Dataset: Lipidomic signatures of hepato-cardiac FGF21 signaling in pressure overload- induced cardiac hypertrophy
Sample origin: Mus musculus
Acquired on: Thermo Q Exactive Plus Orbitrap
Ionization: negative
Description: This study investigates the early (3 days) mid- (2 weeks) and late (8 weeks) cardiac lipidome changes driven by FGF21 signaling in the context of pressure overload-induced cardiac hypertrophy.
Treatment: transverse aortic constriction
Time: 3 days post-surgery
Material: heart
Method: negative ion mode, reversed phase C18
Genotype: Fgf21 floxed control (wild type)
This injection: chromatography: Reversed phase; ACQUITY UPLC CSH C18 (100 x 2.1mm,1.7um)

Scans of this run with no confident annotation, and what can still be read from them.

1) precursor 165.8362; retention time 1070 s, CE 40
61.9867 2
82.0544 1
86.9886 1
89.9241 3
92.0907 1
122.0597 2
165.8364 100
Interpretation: Likely inorganic or metal-containing ion. This scan alone may not settle the call. Confidence 0.78.

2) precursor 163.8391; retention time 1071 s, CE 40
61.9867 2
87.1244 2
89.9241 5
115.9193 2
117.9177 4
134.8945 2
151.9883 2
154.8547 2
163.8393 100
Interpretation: Likely inorganic or metal-containing ion. Confidence 0.80.

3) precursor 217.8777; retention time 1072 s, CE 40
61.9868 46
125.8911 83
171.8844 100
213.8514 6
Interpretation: Likely inorganic or metal-containing ion. Confidence 0.80.

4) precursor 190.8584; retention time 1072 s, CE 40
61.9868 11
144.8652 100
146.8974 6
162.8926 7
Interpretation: Likely inorganic or metal-containing ion. Confidence 0.80.

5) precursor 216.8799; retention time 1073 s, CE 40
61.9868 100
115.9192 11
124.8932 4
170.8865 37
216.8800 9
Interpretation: Likely inorganic or metal-containing ion. Confidence 0.80.

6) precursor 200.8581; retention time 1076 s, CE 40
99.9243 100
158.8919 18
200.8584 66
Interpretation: Likely inorganic or metal-containing ion. Confidence 0.80.

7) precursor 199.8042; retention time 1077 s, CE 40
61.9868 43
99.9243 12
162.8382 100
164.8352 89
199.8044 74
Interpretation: Likely inorganic or metal-containing ion. This scan alone may not settle the call. Confidence 0.78.

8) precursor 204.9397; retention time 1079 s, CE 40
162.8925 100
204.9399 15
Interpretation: Likely inorganic or metal-containing ion. Confidence 0.80.
